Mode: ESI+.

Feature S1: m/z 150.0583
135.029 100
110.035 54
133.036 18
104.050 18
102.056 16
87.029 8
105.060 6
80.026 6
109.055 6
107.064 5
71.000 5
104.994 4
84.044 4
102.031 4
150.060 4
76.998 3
Composition C5H12NO2S+; not identified further. This scan alone may not settle the call. Some main peaks are unassigned, so the spectrum may be mixed. Retention 19 s.

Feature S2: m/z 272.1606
127.086 100 C6H11N2O+ loss of C6H11NO3
215.139 92 C10H19N2O3+ loss of C2H3NO
155.082 16 C7H11N2O2+ loss of C5H11NO2
129.102 16 C6H13N2O+ loss of C6H9NO3
216.142 13
140.069 10 C7H10NO2+ loss of C5H12N2O2
84.081 9 C5H10N+ loss of C7H12N2O4
84.045 8 C4H6NO+ loss of C8H16N2O3
128.071 7 C6H10NO2+ loss of C6H12N2O2
128.088 7
154.076 7
255.136 7
258.154 7
209.130 7
136.076 6 C8H10NO+ loss of C4H12N2O3
169.134 6 C9H17N2O+ loss of C3H5NO3
199.105 6
187.105 5
[M+H]+ of C12H21N3O4; a weak lead is Gly-Pro-Val, CC(C)C(NC(=O)C1CCCN1C(=O)CN)C(=O)O or something close to it. Retention 29 s.
Candidates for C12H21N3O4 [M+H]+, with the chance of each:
- 0.65 Gly-Pro-Val, CC(C)C(NC(=O)C1CCCN1C(=O)CN)C(=O)O
- 0.35 not listed

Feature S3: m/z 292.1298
136.075 100 C8H10NO+ loss of C6H8N2O3
173.130 34
202.087 31 C12H12NO2+ loss of C2H6N2O2
107.049 28 C7H7O+ loss of C7H11N3O3
158.060 27 C10H8NO+ loss of C4H10N2O3
181.098 23 C9H13N2O2+ loss of C5H5NO2
247.111 23
86.098 20 C5H12N+
120.082 19 C8H10N+ loss of C6H8N2O4
160.074 19
245.090 11 C13H13N2O3+ loss of CH5NO
137.083 11
129.100 11
143.120 11
110.070 11 C5H8N3+ loss of C9H10O4
128.107 11 C7H14NO+ loss of C7H4N2O3
201.099 10
132.044 10 C8H6NO+ loss of C6H12N2O3
Best ion formula, uncertain: C14H18N3O4+. This scan alone may not settle the call. Retention 36 s.

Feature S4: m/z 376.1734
312.192 100
239.139 80 C12H19N2O3+ loss of C3H7NO5
229.154 56 C11H21N2O3+ loss of C4H5NO5
181.060 50 C8H9N2O3+ loss of C7H17NO5
153.100 36
199.074 27
217.084 26 C13H13O3+ loss of C2H13N3O5
125.070 24 C6H9N2O+
181.098 23 C9H13N2O2+ loss of C6H13NO6
132.102 20 C6H14NO2+
102.055 19 C4H8NO2+
84.046 19 C4H6NO+
201.123 17 C9H17N2O3+ loss of C6H9NO5
86.098 13
154.053 13
294.186 12
200.074 11
227.070 11 C14H11O3+ loss of CH15N3O5
C15H26N3O8+; most likely C15H25N3O8 as [M+H]+. No structure assigned. This scan alone may not settle the call. Retention 57 s.
Candidates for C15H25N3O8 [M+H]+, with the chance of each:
- 0.08 Asp-Glu-Leu, CC(C)CC(NC(=O)C(CCC(=O)O)NC(=O)C(N)CC(=O)O)C(=O)O
- 0.05 Asp-Glu-Ile, CCC(C)C(NC(=O)C(CCC(=O)O)NC(=O)C(N)CC(=O)O)C(=O)O
- 0.03 Glu-Asp-Ile, CCC(C)C(NC(=O)C(CC(=O)O)NC(=O)C(N)CCC(=O)O)C(=O)O
- 0.84 not listed

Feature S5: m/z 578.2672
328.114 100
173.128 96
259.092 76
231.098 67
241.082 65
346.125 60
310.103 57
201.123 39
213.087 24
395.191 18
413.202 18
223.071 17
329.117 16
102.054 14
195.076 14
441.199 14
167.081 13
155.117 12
Small ions: 102.054 C4H8NO2+. No confident formula. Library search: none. Retention 58 s.

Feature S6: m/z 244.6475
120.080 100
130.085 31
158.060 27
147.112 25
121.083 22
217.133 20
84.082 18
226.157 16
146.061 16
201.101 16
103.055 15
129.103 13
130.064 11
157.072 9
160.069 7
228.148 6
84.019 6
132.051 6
No confident formula. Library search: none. Retention 69 s.

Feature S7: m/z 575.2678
244.093 100 C9H14N3O5+
373.136 64 C14H21N4O8+
133.060 32 C4H9N2O3+
215.139 25 C10H19N2O3+
428.213 23
216.100 18
217.133 16 C13H17N2O+
331.161 16
241.085 15
328.114 14 C13H18N3O7+
356.112 14
129.067 13
197.130 13 C10H17N2O2+
198.087 11 C8H12N3O3+
486.219 10 C20H32N5O9+ loss of C3H7NO2
243.133 9 C11H19N2O4+
245.128 9 C14H17N2O2+
374.132 9 C13H20N5O8+
Best ion formula, uncertain: C23H39N6O11+. Retention 78 s.

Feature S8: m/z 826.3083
263.069 100
392.111 94
826.310 68 C31H52N7O17S+ (precursor)
182.043 59
562.180 55
479.144 46
709.234 44
691.224 36
328.113 30
544.170 27
300.120 21
622.025 20
673.206 20
461.135 19
393.117 19
171.078 19
808.295 18 C31H50N7O16S+ loss of H2O
563.185 17
C31H52N7O17S+; most likely C31H51N7O17S as [M+H]+. No structure assigned. Retention 79 s.
Candidates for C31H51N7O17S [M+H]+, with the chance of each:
- 0.10 CC(C)C(NC(=O)C(CCC(=O)O)NC(=O)C(NC(=O)C(CO)NC(=O)C(CCC(=O)O)NC(=O)C(CCS(C)=O)NC(=O)C(N)CC(=O)O)C(C)O)C(=O)O (in silico)
- 0.90 not listed

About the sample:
Source: Staphylococcus aureus
Mass spectrometer: impact
Study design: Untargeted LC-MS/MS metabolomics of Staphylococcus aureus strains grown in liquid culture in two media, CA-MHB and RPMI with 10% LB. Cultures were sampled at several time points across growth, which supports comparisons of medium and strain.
Medium: CA-MHB
Time: 3.5 h
Strain: TCH1516
Method: positive polarity, MS2
Title: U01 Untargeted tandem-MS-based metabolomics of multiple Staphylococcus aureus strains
